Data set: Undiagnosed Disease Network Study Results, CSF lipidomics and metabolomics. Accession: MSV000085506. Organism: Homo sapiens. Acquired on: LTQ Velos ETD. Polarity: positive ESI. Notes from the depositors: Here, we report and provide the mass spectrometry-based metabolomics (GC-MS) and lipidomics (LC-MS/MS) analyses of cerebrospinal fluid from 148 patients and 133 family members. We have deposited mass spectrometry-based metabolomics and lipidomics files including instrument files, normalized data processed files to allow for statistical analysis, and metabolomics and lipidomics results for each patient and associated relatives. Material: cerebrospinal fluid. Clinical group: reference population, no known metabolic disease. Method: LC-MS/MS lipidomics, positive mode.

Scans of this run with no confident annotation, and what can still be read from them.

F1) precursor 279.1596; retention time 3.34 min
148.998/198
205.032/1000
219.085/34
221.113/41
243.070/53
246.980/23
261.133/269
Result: Ion formula probably C16H23O4+. A better scan would help confirm this. Some main peaks are unassigned, so the spectrum may be mixed.

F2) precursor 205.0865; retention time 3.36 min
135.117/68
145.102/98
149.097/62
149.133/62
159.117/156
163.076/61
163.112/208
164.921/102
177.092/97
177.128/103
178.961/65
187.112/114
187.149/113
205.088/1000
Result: Ion formula probably C12H13O3+.

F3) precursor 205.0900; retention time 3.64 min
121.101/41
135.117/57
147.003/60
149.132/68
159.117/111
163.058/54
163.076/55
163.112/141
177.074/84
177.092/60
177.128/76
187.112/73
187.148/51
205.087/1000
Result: Small ions: 159.117 C12H15+.

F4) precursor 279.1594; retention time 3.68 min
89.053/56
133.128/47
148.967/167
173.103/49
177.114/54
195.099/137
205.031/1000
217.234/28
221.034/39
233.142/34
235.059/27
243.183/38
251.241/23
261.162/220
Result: Ion formula probably C16H23O4+. A better scan would help confirm this. Some main peaks are unassigned, so the spectrum may be mixed.

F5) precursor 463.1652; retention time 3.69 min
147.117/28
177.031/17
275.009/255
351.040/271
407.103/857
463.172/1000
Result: Tentative formulas, best first: C21H27N4O6S+ (score 0.15, explains 100%). Losses from the precursor: C4H8 to 407.103.

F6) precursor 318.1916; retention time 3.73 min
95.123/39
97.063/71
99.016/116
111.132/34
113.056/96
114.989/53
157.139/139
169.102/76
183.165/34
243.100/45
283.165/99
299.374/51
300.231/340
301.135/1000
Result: Ion formula probably C15H28NO6+. A better scan would help confirm this. Some main peaks are unassigned, so the spectrum may be mixed.

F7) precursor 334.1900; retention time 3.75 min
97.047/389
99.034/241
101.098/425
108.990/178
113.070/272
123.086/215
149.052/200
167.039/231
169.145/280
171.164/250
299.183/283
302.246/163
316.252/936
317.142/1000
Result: No annotation.

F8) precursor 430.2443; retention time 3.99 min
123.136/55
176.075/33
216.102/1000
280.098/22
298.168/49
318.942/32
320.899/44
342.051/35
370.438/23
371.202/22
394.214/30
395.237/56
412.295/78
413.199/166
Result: Likely COC(=O)CCC(=O)OCCN1C(C)(C)CC(OC(=O)CCC(=O)OC)CC1(C)C (C21H35NO8, [M+H]+). A better scan would help confirm this.
Peak formulas, by exact mass: 216.102 C13H14NO2+
Chance of each structure for C21H35NO8 [M+H]+: COC(=O)CCC(=O)OCCN1C(C)(C)CC(OC(=O)CCC(=O)OC)CC1(C)C 0.73; other 0.27

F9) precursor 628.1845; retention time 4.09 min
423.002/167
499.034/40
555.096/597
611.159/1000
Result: Tentative formulas, best first: C22H34N3O18+ (score 0.38, explains 100%); C27H34NO16+ (score 0.22, explains 96%); C25H35NNaO16+ (score 0.18, explains 100%). Losses from the precursor: NH3 to 611.159.

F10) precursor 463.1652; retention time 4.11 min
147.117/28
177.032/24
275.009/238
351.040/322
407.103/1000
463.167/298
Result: Tentative formulas, best first: C21H27N4O6S+ (score 0.16, explains 100%). Losses from the precursor: C4H8 to 407.103.

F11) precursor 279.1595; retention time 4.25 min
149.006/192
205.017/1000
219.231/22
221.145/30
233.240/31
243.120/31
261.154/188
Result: Composition C16H23O4+; not identified further. A better scan would help confirm this. Some main peaks are unassigned, so the spectrum may be mixed.

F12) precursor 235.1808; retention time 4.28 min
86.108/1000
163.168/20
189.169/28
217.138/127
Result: C14H23N2O+; most likely C14H22N2O as [M+H]+. No structure assigned. A better scan would help confirm this.

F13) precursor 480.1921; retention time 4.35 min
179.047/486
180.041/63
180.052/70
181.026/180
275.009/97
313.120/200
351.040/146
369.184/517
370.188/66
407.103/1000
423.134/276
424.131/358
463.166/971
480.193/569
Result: Tentative formulas, best first: C29H26N3O4+ (score 0.62, explains 94%); C24H31N3NaO4S+ (score 0.19, explains 100%). If C29H26N3O4+: assigned ions: 463.166 C29H23N2O4+, 424.131 C25H18N3O4+, 423.134 C26H19N2O4+, 407.103 C25H15N2O4+, 369.184 C26H25O2+, 180.041 C7H6N3O3+. Losses from the precursor: NH3 to 463.166, C4H8 to 424.131.

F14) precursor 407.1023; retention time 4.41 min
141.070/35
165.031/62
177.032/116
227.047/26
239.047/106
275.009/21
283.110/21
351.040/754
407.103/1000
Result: Ion formula probably C16H25O8P2+.
Peak formulas, by exact mass: 141.070 C11H9+; 165.031 C5H10O4P+; 177.032 C6H10O4P+; 239.047 C11H12O4P+; 351.040 C12H17O8P2+ loss of C4H8; 407.103 precursor
Chance of each structure for C16H24O8P2 [M+H]+: COP1(=O)OCC2(CO1)COP(=O)(Oc1ccc(C(C)(C)C)cc1)OC2 (in silico) 0.14; other 0.86

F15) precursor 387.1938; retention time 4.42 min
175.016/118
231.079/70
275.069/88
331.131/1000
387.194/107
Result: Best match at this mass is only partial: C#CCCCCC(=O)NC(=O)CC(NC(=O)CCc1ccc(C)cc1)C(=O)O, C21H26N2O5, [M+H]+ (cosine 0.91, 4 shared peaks). Tentative formulas, best first: C19H32O6P+ (score 0.39, explains 100%). Losses from the precursor: C4H8 to 331.131.

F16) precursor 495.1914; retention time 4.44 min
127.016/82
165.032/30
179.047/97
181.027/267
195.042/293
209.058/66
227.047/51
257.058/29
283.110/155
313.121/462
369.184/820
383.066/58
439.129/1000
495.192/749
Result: Tentative formulas, best first: C21H37O9P2+ (score 0.20, explains 100%). Losses from the precursor: C4H8 to 439.129.

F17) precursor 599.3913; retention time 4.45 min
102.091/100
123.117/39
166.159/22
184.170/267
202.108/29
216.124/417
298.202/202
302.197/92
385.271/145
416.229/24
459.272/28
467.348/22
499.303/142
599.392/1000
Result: Small ions: 166.159 C11H20N+, 123.117 C9H15+.

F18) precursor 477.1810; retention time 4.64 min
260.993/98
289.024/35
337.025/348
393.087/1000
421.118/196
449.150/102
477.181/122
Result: Tentative formulas, best first: C21H33O10S+ (score 0.16, explains 100%). Losses from the precursor: C2H4 to 449.150, C4H8 to 421.118.

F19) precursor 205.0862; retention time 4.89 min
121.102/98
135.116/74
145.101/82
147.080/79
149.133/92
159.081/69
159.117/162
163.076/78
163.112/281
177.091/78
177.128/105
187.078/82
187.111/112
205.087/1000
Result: Ion formula probably C12H13O3+. A better scan would help confirm this.

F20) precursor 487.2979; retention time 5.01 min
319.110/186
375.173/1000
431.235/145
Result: Tentatively CC(C)(C)c1cc2c(c(C(C)(C)C)c1)OP(=O)(O)Oc1c(cc(C(C)(C)C)cc1C(C)(C)C)C2 (C29H43O4P, [M+H]+).
Peak formulas, by exact mass: 319.110 C17H20O4P+; 375.173 C21H28O4P+; 431.235 C25H36O4P+ loss of C4H8
Chance of each structure for C29H43O4P [M+H]+: CC(C)(C)c1cc2c(c(C(C)(C)C)c1)OP(=O)(O)Oc1c(cc(C(C)(C)C)cc1C(C)(C)C)C2 0.54; CC(C)(C)c1ccc2c(C(C)(C)C)c1Cc1c(C(C)(C)C)ccc(c1C(C)(C)C)OP(=O)(O)O2 0.04; COP1(=O)Oc2c(cc(C(C)(C)C)cc2C(C)(C)C)-c2cc(C(C)(C)C)cc(C(C)(C)C)c2O1 0.04; CC(C)(C)c1cc2c(c(C(C)(C)C)c1)Cc1c(cc(C(C)(C)C)cc1C(C)(C)C)OP(=O)(O)O2 0.04; other 0.34

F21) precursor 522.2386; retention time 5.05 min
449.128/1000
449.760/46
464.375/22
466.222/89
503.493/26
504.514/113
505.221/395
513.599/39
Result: Ion formula probably C32H32N3O4+. A better scan would help confirm this. Some main peaks are unassigned, so the spectrum may be mixed.

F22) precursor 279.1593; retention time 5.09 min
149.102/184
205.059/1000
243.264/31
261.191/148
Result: Composition C16H23O4+; not identified further. A better scan would help confirm this. Some main peaks are unassigned, so the spectrum may be mixed.

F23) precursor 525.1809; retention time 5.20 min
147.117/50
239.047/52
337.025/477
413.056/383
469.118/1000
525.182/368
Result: Ion formula probably C25H35O8P2+.
Peak formulas, by exact mass: 147.117 C11H15+; 239.047 C11H12O4P+; 337.025 C11H15O8P2+; 413.056 C17H19O8P2+; 469.118 C21H27O8P2+ loss of C4H8; 525.182 precursor
Chance of each structure for C25H34O8P2 [M+H]+: CC(C)(C)c1ccc(OP2(=O)OCC3(COP(=O)(Oc4ccccc4)OC3)CO2)c(C(C)(C)C)c1 (in silico) 0.13; other 0.87

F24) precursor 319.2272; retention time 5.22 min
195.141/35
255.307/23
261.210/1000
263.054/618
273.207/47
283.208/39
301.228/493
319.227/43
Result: Composition C20H31O3+; not identified further. A better scan would help confirm this. Some main peaks are unassigned, so the spectrum may be mixed.

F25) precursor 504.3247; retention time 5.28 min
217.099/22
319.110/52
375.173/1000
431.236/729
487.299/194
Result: Ion formula probably C29H47NO4P+.
Peak formulas, by exact mass: 319.110 C17H20O4P+; 375.173 C21H28O4P+; 431.236 C25H36O4P+ loss of C4H11N; 487.299 C29H44O4P+ loss of NH3
Chance of each structure for C29H43O4P [M+NH4]+: CC(C)(C)c1cc2c(c(C(C)(C)C)c1)OP(=O)(O)Oc1c(cc(C(C)(C)C)cc1C(C)(C)C)C2 0.47; other 0.53

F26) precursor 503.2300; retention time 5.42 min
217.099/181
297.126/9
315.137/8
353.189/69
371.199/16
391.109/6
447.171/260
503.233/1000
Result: Ion formula probably C25H35N4O5S+. A better scan would help confirm this.
Peak formulas, by exact mass: 217.099 C9H17N2O2S+; 447.171 C21H27N4O5S+ loss of C4H8; 503.233 precursor

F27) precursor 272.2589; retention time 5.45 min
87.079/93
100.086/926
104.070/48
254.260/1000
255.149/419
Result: Ion formula probably C16H34NO2+.

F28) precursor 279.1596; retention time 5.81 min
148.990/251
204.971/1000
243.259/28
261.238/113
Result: Composition C16H23O4+; not identified further. A better scan would help confirm this. Some main peaks are unassigned, so the spectrum may be mixed.

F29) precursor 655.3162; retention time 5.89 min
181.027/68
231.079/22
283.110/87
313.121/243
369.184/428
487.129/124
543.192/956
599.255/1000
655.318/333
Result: Tentative formulas, best first: C40H44N2NaO5+ (score 0.29, explains 100%). Losses from the precursor: C4H8 to 599.255.
